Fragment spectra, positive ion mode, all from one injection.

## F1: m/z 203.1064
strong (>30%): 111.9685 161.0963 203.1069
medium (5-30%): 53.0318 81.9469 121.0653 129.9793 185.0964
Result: The ion is C13H15O2+. RT = 5.1 min

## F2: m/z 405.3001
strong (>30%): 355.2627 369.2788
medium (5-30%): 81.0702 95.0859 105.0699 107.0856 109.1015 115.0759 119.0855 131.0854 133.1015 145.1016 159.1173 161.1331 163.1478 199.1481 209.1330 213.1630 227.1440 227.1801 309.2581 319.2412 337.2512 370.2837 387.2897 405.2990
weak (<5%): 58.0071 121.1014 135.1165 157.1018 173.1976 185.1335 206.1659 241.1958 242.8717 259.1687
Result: Tentatively Cholic Acid, Methyl Ester, COC(=O)CCC(C)C1CCC2C3C(O)CC4CC(O)CCC4(C)C3CC(O)C12C (C25H42O5, [M+H-H2O]+). Estimated probability 0.55. RT = 5.7 min.
Candidates, with the chance of each: Cholic Acid, Methyl Ester, COC(=O)CCC(C)C1CCC2C3C(O)CC4CC(O)CCC4(C)C3CC(O)C12C as [M+H-H2O]+: 0.55; COC(=O)CCC(C)C1CCC2C3C(O)CC4CC=CCC4(C)C3CC(O)C12C as [M+H]+: 0.09; COC(=O)CCC(C)C1CCC2C3CCC4CC(O)CCC4(C)C3C3OC3C12C as [M+H]+: 0.04; none of these: 0.32
Annotated peaks: 81.0702: C6H9+; 95.0859: C7H11+; 105.0699: C8H9+; 107.0856: C8H11+; 109.1015: C8H13+; 115.0759: C6H11O2+; 119.0855: C9H11+; 121.1014: C9H13+; 131.0854: C10H11+; 133.1015: C10H13+; 135.1165: C10H15+; 145.1016: C11H13+; 157.1018: C12H13+; 159.1173: C12H15+; 161.1331: C12H17+; 163.1478: C12H19+; 185.1335: C14H17+; 199.1481: C15H19+; 209.1330: C16H17+; 213.1630: C16H21+; 227.1801: C17H23+; 241.1958: C18H25+; 309.2581: C23H33+ (C2H8O4 lost); 319.2412: C24H31+ (CH10O4 lost); 355.2627: C24H35O2+ (CH6O2 lost); 369.2788: C25H37O2+ (2 H2O lost); 387.2897: C25H39O3+ (H2O lost); 405.2990: C25H41O4+ (precursor)

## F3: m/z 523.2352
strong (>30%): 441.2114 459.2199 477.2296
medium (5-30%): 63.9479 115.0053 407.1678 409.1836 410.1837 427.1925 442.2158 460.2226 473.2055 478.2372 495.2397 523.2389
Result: Losses from the precursor: CO to 495.2397, CH2O2 to 477.2296, CH2O2 + H2O to 459.2199. RT = 5.7 min

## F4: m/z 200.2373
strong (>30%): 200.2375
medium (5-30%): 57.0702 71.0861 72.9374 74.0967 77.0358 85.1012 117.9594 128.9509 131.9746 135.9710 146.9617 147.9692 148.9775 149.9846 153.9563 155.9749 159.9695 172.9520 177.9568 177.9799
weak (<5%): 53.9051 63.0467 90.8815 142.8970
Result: The ion is C13H30N+. RT = 5.2 min

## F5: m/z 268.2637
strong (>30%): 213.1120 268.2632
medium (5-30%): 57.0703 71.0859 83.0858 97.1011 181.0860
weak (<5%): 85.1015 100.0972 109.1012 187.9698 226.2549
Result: The ion is C17H34NO+. A better scan would help confirm this. RT = 5.6 min

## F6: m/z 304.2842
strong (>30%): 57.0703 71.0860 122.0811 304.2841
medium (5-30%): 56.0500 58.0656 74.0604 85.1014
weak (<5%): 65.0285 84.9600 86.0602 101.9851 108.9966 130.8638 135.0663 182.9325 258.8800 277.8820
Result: Ion C17H38NO3+, likely [M+H]+ of C17H37NO3; structure open. Estimated probability 0.79. RT = 5.1 min.
Candidates for C17H37NO3 [M+H]+, with the chance of each: N,N-bis(2-hydroxyethyl)tridecan-1-amine oxide, CCCCCCCCCCCCC[N+]([O-])(CCO)CCO: 0.51; CCCCCCCCCCCC(C)[N+]([O-])(CCO)CCO (in silico): 0.03; none of these: 0.46
Annotated peaks: 56.0500: C3H6N+; 57.0703: C4H9+; 58.0656: C3H8N+; 71.0860: C5H11+; 74.0604: C3H8NO+; 85.1014: C6H13+; 86.0602: C4H8NO+; 122.0811: C4H12NO3+; 304.2841: C17H38NO3+ (precursor)

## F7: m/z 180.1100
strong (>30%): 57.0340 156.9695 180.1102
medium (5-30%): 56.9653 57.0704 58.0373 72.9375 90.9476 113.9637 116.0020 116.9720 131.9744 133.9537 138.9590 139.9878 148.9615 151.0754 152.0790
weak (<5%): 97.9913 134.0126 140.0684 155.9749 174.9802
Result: Best ion formula, uncertain: C11H15O2+. The selected precursor is its M+1 isotope peak. Estimated probability 0.68. RT = 5.1 min

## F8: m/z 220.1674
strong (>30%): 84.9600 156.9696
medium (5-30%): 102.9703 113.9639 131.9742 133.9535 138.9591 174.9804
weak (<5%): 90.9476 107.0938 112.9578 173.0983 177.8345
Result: The ion is C12H23NNaO+. This ion alone may not settle the call. Much of the strong signal is not assigned to this ion. RT = 5.5 min

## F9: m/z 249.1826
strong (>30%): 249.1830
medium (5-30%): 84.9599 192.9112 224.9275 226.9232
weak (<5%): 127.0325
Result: The ion is C14H26NaO2+. This ion alone may not settle the call. RT = 5.5 min

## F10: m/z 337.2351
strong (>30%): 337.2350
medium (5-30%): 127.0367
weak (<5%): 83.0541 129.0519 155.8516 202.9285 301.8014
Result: Ion C18H34NaO4+, likely [M+Na]+ of C18H34O4; structure open. Estimated probability 0.70. RT = 5.5 min.
Candidates for C18H34O4 [M+Na]+, with the chance of each: Dibutyl sebacate, CCCCOC(=O)CCCCCCCCC(=O)OCCCC: 0.30; none of these: 0.70
Annotated peaks: 127.0367: C4H8NaO3+; 129.0519: C4H10NaO3+; 337.2350: C18H34NaO4+ (precursor)

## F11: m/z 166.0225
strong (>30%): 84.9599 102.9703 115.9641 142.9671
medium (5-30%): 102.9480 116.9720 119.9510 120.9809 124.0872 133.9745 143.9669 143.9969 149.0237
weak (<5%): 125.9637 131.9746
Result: Likely inorganic or metal-containing ion. Estimated probability 0.65. RT = 5.0 min

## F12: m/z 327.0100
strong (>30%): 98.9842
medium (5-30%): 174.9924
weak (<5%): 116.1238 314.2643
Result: Best ion formula, uncertain: C9H19Cl3O4P+. Estimated probability 0.67. RT = 5.3 min.
Candidates for C9H18Cl3O4P [M+H]+, with the chance of each: Tris(1-chloro-2-propyl)phosphate, CC(CCl)OP(=O)(OC(C)CCl)OC(C)CCl: 0.10; Tris(2-chloropropyl) phosphate, CC(Cl)COP(=O)(OCC(C)Cl)OCC(C)Cl: 0.04; none of these: 0.86

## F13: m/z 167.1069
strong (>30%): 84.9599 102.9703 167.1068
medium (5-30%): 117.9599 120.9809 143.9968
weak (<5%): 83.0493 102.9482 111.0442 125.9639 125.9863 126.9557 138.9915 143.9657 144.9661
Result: Best ion formula, uncertain: C10H15O2+. Much of the strong signal is not assigned to this ion. RT = 5.4 min

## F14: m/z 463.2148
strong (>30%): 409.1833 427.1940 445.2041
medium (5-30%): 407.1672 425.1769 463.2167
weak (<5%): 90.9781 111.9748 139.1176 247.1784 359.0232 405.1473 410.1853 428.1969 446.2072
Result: Losses from the precursor: H2O to 445.2041, 2 H2O to 427.1940, 3 H2O to 409.1833. RT = 5.0 min

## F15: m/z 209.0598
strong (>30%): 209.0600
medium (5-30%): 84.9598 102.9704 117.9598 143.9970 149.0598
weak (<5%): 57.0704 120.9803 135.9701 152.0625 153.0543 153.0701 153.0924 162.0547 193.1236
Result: Reads as calcium adduct ion (CaC8H13N2O2+). Estimated probability 0.55. RT = 5.2 min

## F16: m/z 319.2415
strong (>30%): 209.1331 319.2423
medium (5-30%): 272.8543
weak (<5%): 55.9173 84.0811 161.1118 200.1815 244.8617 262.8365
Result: Best ion formula, uncertain: C24H31+. This ion alone may not settle the call. Estimated probability 0.61. RT = 5.7 min.
Annotated peaks: 209.1331: C16H17+; 319.2423: C24H31+ (precursor)

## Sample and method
Mass spectrometer: Q Exactive
Material: cholic acid conjugated with Phe
Method: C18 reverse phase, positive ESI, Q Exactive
Run type: standard
Data set: ONR Primary Bile acids
